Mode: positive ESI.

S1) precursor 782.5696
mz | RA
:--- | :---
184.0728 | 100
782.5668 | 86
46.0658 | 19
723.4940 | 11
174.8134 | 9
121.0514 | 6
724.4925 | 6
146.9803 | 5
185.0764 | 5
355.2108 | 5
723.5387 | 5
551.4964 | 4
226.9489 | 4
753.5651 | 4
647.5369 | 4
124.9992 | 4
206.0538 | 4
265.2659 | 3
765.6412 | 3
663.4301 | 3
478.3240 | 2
Best ion formula, uncertain: C44H81NO8P+. Likely class: Glycerophospholipids.
Assigned peaks: 46.0658 C2H8N+; 184.0728 C5H15NO4P+; 647.5369 C37H76O6P+; 723.4940 C41H72O8P+ loss of C3H9N; 724.4925 C40H71NO8P+ loss of C4H10; 782.5668 C44H81NO8P+ precursor

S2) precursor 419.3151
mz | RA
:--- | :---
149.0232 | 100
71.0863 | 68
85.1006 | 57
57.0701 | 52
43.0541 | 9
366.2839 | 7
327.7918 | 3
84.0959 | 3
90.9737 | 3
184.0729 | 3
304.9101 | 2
Candidate ion formulas, none certain: C26H43O4+ (69% of fragment height). The first would be C26H42O4 as [M+H]+. Assuming C26H43O4+: peaks explained: 149.0232 C8H5O3+, 85.1006 C6H13+, 71.0863 C5H11+, 57.0701 C4H9+, 43.0541 C3H7+. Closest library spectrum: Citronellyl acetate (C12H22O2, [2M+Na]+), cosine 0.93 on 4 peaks; too weak to name it.

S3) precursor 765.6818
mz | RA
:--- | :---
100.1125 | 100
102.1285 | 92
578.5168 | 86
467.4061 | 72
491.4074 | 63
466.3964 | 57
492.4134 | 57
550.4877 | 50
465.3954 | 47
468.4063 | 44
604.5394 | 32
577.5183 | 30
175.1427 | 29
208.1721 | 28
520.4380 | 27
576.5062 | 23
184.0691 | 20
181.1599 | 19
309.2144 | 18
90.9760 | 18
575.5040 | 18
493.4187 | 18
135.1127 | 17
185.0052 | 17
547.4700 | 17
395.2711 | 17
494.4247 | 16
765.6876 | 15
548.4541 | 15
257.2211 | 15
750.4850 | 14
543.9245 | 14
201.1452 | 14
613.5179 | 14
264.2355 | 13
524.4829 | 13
Small ions: 102.1285 C6H16N+, 100.1125 C6H14N+.

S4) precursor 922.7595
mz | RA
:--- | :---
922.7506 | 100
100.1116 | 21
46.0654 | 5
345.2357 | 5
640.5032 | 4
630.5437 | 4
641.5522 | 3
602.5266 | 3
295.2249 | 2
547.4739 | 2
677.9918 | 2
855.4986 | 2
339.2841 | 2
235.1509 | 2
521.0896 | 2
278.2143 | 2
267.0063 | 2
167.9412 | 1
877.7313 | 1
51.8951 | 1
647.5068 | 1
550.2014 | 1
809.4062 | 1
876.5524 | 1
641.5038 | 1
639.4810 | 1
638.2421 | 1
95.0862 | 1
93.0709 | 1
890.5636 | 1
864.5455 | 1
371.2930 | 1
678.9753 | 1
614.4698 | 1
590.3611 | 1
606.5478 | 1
Small ions: 100.1116 C6H14N+, 95.0862 C7H11+, 93.0709 C7H9+, 46.0654 C2H8N+.

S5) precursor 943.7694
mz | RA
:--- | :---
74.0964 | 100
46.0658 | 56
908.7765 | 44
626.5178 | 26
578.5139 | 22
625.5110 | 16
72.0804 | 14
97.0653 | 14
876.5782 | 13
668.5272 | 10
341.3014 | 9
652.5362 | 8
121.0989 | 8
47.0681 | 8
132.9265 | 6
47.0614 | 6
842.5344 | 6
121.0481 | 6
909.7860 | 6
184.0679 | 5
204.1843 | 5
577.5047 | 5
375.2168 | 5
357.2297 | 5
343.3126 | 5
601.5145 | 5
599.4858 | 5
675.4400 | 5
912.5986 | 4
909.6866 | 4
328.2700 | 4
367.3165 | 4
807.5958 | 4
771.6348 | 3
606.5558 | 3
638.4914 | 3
Small ions: 97.0653 C6H9O+, 74.0964 C4H12N+, 72.0804 C4H10N+, 46.0658 C2H8N+.

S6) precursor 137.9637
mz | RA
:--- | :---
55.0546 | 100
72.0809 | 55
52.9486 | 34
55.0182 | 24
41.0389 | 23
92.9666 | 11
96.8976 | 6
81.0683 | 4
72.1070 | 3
No annotation.

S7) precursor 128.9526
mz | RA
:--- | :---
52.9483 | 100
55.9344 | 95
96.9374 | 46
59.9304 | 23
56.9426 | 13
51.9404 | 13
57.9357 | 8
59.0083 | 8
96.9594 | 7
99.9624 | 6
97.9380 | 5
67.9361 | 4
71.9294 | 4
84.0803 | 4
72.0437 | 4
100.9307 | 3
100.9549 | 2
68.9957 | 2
Reads as inorganic or metal-containing ion.

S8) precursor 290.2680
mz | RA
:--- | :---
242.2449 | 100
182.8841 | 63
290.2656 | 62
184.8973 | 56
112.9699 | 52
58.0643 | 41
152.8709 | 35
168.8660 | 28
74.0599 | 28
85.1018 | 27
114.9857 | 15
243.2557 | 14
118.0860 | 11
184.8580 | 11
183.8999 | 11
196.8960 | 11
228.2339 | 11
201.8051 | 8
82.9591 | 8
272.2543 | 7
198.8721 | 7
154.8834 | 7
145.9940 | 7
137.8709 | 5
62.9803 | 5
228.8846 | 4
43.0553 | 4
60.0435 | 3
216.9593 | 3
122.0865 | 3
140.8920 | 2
Small ions: 118.0860 C5H12NO2+, 85.1018 C6H13+, 74.0599 C3H8NO+, 58.0643 C3H8N+.

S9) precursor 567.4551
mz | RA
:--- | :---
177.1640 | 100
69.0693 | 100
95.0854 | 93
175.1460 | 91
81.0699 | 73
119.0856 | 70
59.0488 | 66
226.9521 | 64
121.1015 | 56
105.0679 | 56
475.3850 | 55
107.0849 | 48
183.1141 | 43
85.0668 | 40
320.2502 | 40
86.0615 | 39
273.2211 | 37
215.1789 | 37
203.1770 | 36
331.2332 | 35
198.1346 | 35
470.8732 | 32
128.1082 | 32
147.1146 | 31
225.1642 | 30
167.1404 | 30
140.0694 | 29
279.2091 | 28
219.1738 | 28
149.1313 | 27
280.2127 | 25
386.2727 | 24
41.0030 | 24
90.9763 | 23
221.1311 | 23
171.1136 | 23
Small ions: 121.1015 C9H13+, 119.0856 C9H11+, 107.0849 C8H11+, 95.0854 C7H11+, 81.0699 C6H9+, 69.0693 C5H9+, 59.0488 C3H7O+, 41.0030 C2HO+.

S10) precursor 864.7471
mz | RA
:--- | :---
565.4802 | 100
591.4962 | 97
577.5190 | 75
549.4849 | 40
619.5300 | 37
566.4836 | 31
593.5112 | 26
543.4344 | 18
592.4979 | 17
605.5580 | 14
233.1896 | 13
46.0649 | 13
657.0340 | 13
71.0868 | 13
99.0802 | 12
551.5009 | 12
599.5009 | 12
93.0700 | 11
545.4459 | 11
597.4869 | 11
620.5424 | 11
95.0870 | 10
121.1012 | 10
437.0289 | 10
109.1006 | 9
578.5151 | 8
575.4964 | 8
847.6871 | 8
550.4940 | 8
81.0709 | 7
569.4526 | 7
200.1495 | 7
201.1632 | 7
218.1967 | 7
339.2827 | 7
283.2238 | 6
Small ions: 121.1012 C9H13+, 109.1006 C8H13+, 93.0700 C7H9+, 81.0709 C6H9+, 46.0649 C2H8N+.

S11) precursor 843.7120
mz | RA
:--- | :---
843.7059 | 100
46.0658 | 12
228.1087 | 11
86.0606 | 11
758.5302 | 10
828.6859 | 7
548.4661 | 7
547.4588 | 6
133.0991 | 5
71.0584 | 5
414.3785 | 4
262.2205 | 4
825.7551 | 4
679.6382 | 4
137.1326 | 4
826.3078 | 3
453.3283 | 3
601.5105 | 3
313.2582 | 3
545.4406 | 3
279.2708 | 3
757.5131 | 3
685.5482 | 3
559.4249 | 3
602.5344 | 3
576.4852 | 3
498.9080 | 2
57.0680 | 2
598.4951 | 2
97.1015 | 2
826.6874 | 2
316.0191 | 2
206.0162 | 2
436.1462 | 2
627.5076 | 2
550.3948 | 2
Neutral losses: NH3 to 826.6874. Small ions: 137.1326 C10H17+, 97.1015 C7H13+, 86.0606 C4H8NO+, 46.0658 C2H8N+.

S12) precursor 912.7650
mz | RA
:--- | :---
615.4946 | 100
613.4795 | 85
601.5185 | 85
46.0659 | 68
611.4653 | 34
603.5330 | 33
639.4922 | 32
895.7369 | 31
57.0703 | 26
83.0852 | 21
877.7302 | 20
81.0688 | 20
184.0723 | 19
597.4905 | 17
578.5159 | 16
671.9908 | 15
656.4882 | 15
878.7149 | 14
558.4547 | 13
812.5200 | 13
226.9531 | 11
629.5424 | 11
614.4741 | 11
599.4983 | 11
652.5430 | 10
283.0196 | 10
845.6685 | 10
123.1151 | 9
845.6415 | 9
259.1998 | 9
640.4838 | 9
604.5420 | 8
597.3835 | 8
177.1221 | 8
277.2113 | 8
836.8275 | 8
Best ion formula, uncertain: C57H102NO7+.
Assigned peaks: 57.0703 C4H9+; 81.0688 C6H9+; 83.0852 C6H11+; 558.4547 C35H60NO4+; 578.5159 C36H68NO4+; 597.4905 C39H65O4+; 599.4983 C39H67O4+; 601.5185 C39H69O4+; 603.5330 C39H71O4+; 604.5420 C42H70NO+; 611.4653 C39H63O5+; 613.4795 C39H65O5+; 614.4741 C38H64NO5+; 615.4946 C39H67O5+; 639.4922 C41H67O5+; 656.4882 C40H66NO6+; 877.7302 C57H97O6+ loss of H2O + NH3; 878.7149 C56H96NO6+ loss of CH6O; 895.7369 C57H99O7+ loss of NH3

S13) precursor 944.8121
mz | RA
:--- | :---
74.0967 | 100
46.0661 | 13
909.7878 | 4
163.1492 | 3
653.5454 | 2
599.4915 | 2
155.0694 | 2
Small ions: 74.0967 C4H12N+, 46.0661 C2H8N+.

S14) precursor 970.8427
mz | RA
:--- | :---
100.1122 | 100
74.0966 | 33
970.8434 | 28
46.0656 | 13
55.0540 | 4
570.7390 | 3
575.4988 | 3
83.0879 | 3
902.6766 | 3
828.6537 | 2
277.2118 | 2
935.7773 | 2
Small ions: 100.1122 C6H14N+, 74.0966 C4H12N+, 46.0656 C2H8N+.

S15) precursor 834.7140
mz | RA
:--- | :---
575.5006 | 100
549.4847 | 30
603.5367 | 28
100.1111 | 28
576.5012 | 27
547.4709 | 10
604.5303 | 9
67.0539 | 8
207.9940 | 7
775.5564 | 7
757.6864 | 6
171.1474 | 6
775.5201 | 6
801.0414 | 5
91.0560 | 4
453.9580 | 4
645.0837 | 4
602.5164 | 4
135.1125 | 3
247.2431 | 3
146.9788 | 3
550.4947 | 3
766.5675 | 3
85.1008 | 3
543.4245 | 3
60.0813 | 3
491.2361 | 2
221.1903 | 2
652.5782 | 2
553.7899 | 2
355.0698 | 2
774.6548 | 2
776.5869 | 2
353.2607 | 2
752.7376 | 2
Small ions: 100.1111 C6H14N+, 67.0539 C5H7+.

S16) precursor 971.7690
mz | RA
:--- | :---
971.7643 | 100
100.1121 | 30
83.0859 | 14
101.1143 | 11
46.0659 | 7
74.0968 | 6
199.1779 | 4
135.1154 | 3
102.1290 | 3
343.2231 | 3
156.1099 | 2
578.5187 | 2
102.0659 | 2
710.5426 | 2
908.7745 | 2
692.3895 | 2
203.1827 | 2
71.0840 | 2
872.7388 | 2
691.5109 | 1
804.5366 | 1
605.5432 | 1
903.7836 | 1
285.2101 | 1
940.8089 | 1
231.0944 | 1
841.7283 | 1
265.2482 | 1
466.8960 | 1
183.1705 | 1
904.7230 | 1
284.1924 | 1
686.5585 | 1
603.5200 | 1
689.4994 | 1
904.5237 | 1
Small ions: 100.1121 C6H14N+, 83.0859 C6H11+, 74.0968 C4H12N+, 46.0659 C2H8N+.

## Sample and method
Organism: Homo sapiens
MS platform: 6545 Q-TOF LC/MS
Study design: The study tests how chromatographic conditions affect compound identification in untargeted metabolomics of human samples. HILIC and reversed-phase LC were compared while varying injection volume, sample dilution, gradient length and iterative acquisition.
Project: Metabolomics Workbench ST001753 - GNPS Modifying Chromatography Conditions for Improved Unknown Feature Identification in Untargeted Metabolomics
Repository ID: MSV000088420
